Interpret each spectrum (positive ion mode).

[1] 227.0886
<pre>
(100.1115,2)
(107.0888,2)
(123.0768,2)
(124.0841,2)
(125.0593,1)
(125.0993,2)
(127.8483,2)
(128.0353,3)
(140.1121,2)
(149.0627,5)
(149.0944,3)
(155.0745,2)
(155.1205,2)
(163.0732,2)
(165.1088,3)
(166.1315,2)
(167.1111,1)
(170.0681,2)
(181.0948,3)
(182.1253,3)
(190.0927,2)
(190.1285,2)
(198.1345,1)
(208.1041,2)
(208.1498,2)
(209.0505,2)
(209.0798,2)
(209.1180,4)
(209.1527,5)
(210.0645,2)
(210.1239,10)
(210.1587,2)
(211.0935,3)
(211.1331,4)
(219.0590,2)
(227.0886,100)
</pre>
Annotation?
Best ion formula, uncertain: C9H16NaO5+. Another ion of the same compound would help confirm this. Elutes at 126 s.

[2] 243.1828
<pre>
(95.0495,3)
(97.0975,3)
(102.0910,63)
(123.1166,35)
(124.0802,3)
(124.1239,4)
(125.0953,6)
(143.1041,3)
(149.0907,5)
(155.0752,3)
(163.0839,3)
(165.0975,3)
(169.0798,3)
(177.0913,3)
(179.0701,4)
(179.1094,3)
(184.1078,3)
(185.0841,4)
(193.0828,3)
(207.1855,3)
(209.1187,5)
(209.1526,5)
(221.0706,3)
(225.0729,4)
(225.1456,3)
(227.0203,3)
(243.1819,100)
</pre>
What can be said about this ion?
Small ions: 123.1166 C9H15+. Formula: undetermined. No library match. Elutes at 126 s.

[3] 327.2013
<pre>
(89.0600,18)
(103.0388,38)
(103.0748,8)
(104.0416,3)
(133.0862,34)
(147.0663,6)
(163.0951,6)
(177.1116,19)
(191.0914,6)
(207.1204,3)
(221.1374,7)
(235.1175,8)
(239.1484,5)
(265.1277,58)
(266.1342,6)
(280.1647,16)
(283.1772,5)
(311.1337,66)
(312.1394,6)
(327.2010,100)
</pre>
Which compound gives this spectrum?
The ion is C14H31O8+. Class: Organooxygen compounds. Elutes at 129 s.
Fragment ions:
  327.2010: precursor
  265.1277: C11H21O7+ loss of C3H10O
  239.1484: C10H23O6+ loss of C4H8O2
  221.1374: C10H21O5+
  177.1116: C8H17O4+
  163.0951: C7H15O4+
  147.0663: C6H11O4+
  133.0862: C6H13O3+
  103.0748: C5H11O2+
  103.0388: C4H7O3+
  89.0600: C4H9O2+

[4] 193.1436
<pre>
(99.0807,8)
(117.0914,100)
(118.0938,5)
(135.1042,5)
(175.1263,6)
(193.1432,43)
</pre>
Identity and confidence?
C9H21O4+; most likely C9H20O4 as [M+H]+. No structure assigned. A better scan would help confirm this. Elutes at 135 s.
Fragment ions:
  193.1432: precursor
  117.0914: C6H13O2+ loss of C3H8O2
  99.0807: C6H11O+ loss of C3H10O3
Chance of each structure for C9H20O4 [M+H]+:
  CC(CO)OCCCOCCCO (in silico) (10%)
  3-[3-(3-hydroxypropoxy)propoxy]propan-1-ol, OCCCOCCCOCCCO (3%)
  none of these (87%)

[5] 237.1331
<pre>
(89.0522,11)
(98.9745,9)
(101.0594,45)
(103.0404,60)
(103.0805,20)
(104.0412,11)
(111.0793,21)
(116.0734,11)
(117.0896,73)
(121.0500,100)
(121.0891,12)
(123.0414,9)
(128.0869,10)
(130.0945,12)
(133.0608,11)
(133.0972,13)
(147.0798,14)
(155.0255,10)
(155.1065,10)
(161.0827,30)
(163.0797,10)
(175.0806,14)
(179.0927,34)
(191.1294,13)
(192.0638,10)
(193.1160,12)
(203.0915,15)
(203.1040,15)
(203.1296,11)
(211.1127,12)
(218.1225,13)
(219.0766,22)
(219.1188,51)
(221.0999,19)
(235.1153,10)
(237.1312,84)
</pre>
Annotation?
The ion is C10H21O6+. A better scan would help confirm this. Elutes at 137 s.

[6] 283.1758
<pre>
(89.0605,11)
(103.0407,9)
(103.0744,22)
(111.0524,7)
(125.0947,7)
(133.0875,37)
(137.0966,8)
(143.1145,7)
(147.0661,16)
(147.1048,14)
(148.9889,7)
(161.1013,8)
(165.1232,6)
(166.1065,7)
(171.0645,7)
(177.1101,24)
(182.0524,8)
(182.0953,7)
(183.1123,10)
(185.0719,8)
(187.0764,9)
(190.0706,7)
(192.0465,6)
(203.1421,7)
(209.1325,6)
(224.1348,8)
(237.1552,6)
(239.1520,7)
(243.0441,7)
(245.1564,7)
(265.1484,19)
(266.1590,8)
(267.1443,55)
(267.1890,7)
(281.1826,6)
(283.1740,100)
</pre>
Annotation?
Best ion formula, uncertain: C12H27O7+. A better scan would help confirm this. Elutes at 140 s.

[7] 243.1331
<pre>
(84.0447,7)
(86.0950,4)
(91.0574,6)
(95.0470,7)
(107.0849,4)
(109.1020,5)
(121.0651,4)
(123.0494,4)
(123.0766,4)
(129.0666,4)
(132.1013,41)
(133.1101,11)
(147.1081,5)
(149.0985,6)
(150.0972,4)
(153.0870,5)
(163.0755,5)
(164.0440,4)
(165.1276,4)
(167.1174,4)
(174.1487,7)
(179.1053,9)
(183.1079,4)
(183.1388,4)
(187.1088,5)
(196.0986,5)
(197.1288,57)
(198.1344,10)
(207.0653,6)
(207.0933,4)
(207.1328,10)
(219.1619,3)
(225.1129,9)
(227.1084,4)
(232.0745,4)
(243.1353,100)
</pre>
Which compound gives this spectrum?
C11H19N2O4+; most likely C11H18N2O4 as [M+H]+. No structure assigned. Class: Carboxylic acids and derivatives. Elutes at 141 s.
Fragment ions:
  243.1353: precursor
  197.1288: C10H17N2O2+ loss of CH2O2
  187.1088: C8H15N2O3+ loss of C3H4O
  167.1174: C9H15N2O+ loss of C2H4O3
  163.0755: C10H11O2+ loss of CH8N2O2
  153.0870: C4H13N2O4+ loss of C7H6
  132.1013: C6H14NO2+
  129.0666: C5H9N2O2+
  123.0766: C3H11N2O3+
  121.0651: C8H9O+
  109.1020: C8H13+
  107.0849: C8H11+
  84.0447: C4H6NO+
Chance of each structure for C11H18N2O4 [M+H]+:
  Pyroglutamylleucine, CC(C)CC(NC(=O)C1CCC(=O)N1)C(=O)O (38%)
  PyroglutamylIsoleucine, CCC(C)C(NC(=O)C1CCC(=O)N1)C(=O)O (6%)
  none of these (56%)

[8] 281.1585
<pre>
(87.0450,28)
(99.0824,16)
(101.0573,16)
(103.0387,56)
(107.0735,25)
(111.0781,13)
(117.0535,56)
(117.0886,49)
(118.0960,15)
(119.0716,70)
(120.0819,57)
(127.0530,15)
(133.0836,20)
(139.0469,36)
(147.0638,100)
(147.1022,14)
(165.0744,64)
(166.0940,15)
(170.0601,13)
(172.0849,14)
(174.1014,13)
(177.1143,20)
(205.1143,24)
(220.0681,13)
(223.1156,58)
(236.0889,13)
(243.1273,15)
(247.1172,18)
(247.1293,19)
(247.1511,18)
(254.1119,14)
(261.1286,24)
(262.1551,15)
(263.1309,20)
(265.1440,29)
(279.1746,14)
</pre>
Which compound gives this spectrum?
Small ions: 147.1022 C7H15O3+, 117.0535 C5H9O3+, 103.0387 C4H7O3+, 87.0450 C4H7O2+. Formula: undetermined. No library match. Elutes at 149 s.

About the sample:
Organism listed for the study: Homo sapiens
Acquired on: maXis
Preparation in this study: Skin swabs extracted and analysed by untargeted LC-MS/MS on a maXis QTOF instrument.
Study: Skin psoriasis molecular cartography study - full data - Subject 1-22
Tags: Skin, Psoriasis
Accession: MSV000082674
